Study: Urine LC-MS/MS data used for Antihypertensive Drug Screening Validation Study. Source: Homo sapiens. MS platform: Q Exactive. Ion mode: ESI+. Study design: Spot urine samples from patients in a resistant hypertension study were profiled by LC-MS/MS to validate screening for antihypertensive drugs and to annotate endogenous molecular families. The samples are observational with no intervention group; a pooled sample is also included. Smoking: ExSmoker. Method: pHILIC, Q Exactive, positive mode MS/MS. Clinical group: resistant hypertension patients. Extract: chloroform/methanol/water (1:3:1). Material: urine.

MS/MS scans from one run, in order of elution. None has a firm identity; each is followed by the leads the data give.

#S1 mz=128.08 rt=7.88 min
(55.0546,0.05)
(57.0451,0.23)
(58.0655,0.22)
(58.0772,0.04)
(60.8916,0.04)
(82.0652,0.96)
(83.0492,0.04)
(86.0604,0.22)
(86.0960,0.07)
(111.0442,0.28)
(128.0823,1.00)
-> Small ions: 82.0652 C5H8N+, 58.0655 C3H8N+. No formula scored well. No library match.

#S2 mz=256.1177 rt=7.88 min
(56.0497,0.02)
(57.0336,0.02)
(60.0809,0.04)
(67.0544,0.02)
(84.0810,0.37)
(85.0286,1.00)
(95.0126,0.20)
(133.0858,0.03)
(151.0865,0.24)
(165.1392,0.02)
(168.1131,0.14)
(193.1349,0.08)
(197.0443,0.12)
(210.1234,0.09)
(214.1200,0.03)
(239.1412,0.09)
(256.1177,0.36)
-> Small ions: 151.0865 C8H11N2O+, 95.0126 C5H3O2+, 85.0286 C4H5O2+, 84.0810 C5H10N+. No formula scored well. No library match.

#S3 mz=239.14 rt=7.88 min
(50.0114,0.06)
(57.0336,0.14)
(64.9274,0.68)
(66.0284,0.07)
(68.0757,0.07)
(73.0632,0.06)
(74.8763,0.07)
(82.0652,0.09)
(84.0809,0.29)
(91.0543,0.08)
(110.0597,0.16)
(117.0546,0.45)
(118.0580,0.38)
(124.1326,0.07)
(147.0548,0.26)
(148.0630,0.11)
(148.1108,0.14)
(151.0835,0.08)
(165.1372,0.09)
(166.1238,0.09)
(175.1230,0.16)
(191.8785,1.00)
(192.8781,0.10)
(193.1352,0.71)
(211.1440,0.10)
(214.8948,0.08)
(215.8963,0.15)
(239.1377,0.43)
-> Small ions: 117.0546 C5H9O3+, 110.0597 C6H8NO+, 91.0543 C7H7+, 84.0809 C5H10N+, 82.0652 C5H8N+, 57.0336 C3H5O+. No formula scored well. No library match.

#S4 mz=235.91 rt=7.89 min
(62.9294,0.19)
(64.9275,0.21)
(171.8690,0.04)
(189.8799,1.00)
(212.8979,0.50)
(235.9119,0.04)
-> Likely inorganic or metal-containing ion.

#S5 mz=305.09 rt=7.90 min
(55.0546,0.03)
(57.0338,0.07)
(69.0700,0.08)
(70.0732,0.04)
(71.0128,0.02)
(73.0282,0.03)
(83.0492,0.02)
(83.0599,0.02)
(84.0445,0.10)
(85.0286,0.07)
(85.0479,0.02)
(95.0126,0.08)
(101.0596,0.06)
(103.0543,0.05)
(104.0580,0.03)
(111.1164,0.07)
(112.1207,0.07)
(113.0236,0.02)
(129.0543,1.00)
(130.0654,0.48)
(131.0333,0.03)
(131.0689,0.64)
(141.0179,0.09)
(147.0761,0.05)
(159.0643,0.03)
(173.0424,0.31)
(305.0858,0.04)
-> Small ions: 130.0654 C9H8N+, 129.0543 C6H9O3+, 111.1164 C8H15+, 101.0596 C5H9O2+, 95.0126 C5H3O2+, 85.0286 C4H5O2+, 84.0445 C4H6NO+, 69.0700 C5H9+, 57.0338 C3H5O+. No formula scored well. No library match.

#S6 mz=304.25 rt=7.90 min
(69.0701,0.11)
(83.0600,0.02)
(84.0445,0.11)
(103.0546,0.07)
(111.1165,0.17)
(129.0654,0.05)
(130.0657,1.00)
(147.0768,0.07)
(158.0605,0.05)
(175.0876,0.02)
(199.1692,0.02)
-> Small ions: 111.1165 C8H15+, 103.0546 C8H7+, 84.0445 C4H6NO+, 69.0701 C5H9+. No formula scored well. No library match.

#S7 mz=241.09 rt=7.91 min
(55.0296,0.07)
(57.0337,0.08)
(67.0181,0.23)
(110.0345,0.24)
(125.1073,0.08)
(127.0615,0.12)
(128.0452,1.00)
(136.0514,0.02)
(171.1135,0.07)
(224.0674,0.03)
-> Tentative composition C11H14NO5+. What was isolated is the M+1 isotope of that ion.

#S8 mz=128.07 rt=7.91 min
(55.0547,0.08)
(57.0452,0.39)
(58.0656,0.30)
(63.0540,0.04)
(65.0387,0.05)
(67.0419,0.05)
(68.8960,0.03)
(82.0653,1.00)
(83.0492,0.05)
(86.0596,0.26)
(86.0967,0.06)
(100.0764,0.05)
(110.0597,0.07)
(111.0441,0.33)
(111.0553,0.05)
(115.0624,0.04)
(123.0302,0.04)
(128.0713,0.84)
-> Small ions: 111.0441 C6H7O2+, 110.0597 C6H8NO+, 86.0596 C4H8NO+, 83.0492 C5H7O+, 82.0653 C5H8N+, 58.0656 C3H8N+, 57.0452 C2H5N2+, 55.0547 C4H7+. No formula scored well. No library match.

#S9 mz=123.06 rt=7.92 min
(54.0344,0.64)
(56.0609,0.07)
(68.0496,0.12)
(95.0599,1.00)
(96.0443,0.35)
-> No formula scored well. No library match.

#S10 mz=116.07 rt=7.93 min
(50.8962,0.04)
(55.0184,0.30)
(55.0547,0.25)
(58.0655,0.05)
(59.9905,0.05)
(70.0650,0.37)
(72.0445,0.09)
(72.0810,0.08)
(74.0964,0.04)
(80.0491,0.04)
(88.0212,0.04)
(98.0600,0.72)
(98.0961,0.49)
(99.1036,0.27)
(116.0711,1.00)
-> Small ions: 98.0600 C5H8NO+, 72.0810 C4H10N+, 72.0445 C3H6NO+, 70.0650 C4H8N+, 58.0655 C3H8N+, 55.0547 C4H7+, 55.0184 C3H3O+. No formula scored well. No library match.

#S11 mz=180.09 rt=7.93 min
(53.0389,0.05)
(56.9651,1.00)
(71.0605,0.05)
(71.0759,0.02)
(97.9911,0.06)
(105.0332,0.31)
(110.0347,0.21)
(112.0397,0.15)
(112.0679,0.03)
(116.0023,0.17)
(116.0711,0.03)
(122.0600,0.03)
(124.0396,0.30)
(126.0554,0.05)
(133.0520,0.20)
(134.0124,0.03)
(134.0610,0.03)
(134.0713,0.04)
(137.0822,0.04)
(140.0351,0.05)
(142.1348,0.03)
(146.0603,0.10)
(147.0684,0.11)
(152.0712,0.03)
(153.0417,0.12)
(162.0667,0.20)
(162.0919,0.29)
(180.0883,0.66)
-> Small ions: 124.0396 C6H6NO2+, 112.0397 C5H6NO2+. No formula scored well. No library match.

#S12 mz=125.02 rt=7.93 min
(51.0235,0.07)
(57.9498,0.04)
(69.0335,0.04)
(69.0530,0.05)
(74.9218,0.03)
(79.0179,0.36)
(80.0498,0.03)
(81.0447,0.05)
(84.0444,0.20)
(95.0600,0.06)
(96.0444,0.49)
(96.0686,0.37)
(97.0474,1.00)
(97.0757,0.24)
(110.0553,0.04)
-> No formula scored well. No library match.

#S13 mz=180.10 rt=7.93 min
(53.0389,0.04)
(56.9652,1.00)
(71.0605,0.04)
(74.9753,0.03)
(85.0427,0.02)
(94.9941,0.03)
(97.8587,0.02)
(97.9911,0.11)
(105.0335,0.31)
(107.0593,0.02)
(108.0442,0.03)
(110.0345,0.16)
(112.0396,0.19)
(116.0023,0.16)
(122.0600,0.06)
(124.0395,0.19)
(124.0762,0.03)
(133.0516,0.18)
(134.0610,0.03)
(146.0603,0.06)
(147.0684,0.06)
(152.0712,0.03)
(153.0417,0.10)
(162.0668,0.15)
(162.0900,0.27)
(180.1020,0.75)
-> Small ions: 122.0600 C7H8NO+, 110.0345 C4H4N3O+. No formula scored well. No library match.

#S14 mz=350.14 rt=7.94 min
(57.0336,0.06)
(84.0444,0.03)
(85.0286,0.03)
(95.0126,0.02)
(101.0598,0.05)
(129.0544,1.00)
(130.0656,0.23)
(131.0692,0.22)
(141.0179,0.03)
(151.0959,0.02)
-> Small ions: 130.0656 C9H8N+, 129.0544 C6H9O3+, 101.0598 C5H9O2+, 57.0336 C3H5O+. No formula scored well. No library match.

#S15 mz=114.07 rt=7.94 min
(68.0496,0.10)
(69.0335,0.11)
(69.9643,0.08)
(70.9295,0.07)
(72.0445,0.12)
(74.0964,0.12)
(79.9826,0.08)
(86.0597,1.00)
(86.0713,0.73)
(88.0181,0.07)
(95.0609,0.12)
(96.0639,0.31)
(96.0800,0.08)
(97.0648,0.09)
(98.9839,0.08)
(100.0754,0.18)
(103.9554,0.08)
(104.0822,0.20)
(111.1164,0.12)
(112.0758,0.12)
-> No formula scored well. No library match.

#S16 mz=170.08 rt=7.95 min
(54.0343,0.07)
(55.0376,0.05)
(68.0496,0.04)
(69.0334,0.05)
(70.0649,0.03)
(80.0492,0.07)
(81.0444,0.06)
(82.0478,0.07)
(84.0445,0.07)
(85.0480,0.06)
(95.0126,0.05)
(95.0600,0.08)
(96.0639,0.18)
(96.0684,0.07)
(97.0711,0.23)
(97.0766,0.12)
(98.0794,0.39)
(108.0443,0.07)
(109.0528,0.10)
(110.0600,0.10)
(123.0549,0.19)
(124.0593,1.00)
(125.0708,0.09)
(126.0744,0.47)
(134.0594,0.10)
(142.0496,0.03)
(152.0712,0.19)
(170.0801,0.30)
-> Small ions: 152.0712 C8H10NO2+, 125.0708 C6H9N2O+, 123.0549 C6H7N2O+, 110.0600 C6H8NO+, 108.0443 C6H6NO+, 97.0766 C5H9N2+, 95.0600 C5H7N2+, 84.0445 C4H6NO+, 80.0492 C5H6N+, 69.0334 C4H5O+, 54.0343 C3H4N+. No formula scored well. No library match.

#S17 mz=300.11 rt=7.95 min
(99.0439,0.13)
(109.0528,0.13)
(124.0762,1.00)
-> Small ions: 124.0762 C7H10NO+, 99.0439 C5H7O2+. No formula scored well. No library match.

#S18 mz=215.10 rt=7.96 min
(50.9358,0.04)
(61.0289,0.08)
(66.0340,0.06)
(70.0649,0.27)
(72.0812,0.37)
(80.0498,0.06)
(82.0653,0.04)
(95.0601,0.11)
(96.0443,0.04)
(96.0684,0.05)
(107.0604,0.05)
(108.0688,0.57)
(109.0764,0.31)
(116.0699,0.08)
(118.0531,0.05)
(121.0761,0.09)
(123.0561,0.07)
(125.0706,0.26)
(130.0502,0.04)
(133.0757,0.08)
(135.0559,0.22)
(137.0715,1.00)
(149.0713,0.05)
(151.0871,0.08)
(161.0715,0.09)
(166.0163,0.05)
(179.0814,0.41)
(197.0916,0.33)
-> Small ions: 72.0812 C4H10N+, 70.0649 C4H8N+, 61.0289 C2H5O2+. No formula scored well. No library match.

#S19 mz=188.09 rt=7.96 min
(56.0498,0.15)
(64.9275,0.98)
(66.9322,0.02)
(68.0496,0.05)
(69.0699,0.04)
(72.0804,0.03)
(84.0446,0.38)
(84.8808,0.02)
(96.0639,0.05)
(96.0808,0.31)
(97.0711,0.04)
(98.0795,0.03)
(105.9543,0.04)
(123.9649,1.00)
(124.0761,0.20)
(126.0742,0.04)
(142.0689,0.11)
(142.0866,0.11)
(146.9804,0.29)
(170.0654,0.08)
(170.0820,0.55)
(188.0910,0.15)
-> Small ions: 96.0808 C6H10N+, 84.0446 C4H6NO+. No formula scored well. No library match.
